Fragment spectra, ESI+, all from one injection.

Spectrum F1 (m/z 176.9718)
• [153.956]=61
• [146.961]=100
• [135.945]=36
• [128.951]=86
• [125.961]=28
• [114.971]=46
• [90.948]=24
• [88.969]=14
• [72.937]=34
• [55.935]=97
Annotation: Likely inorganic or metal-containing ion. RT = 2.6 min

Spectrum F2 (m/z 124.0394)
• [124.039]=100 = C6H6NO2+ precursor
• [112.039]=16
• [96.044]=28 = C5H6NO+ loss of CO
• [82.065]=4
• [70.912]=3
Annotation: Ion C6H6NO2+, likely [M+H]+ of C6H5NO2; structure open. RT = 2.6 min

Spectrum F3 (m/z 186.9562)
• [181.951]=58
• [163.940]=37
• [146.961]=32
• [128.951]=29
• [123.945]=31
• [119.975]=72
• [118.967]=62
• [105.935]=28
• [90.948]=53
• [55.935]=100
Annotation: Likely inorganic or metal-containing ion. RT = 2.6 min

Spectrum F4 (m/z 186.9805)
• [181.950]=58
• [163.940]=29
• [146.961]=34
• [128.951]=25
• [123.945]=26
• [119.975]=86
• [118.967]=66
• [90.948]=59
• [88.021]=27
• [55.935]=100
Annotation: Likely inorganic or metal-containing ion. RT = 2.6 min

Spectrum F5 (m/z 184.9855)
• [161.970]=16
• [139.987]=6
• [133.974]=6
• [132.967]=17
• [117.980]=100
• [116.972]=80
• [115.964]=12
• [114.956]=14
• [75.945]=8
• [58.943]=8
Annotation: Likely inorganic or metal-containing ion. RT = 2.5 min

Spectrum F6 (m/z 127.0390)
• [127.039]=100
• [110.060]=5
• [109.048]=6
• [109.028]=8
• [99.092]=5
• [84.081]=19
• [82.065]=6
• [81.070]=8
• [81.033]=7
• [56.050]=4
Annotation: Neutral losses: H2O to 109.028, CH2O2 to 81.033. Small ions: 109.028 C6H5O2+, 81.033 C5H5O+. RT = 2.6 min

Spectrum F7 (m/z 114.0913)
• [114.091]=100 = C6H12NO+ precursor
• [97.065]=3 = C6H9O+ loss of NH3
• [96.081]=6 = C6H10N+ loss of H2O
• [90.948]=6
• [86.060]=9 = C4H8NO+ loss of C2H4
• [79.054]=7 = C6H7+ loss of H2O + NH3
• [72.937]=14
• [72.081]=3 = C4H10N+ loss of C2H2O
• [69.070]=11 = C5H9+ loss of CH3NO
• [68.050]=8 = C4H6N+ loss of C2H6O
Annotation: Ion C6H12NO+, likely [M+H]+ of C6H11NO; structure open. RT = 2.5 min.
Candidates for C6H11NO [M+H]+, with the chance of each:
Caprolactam, OC1=NCCCCC1, p=0.42
cyclopentanecarboxamide, NC(=O)C1CCCC1, p=0.03
2-hydroxyhexanenitrile, CCCCC(O)C#N, p=0.03
something else, p=0.52

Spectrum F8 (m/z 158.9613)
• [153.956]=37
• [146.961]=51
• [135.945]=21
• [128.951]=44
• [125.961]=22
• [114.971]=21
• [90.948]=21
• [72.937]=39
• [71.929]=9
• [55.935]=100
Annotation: Likely inorganic or metal-containing ion. RT = 2.5 min

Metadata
Instrument: Q Exactive
Sample: run type: blank
Dataset: BAAT knockout mouse metabolome
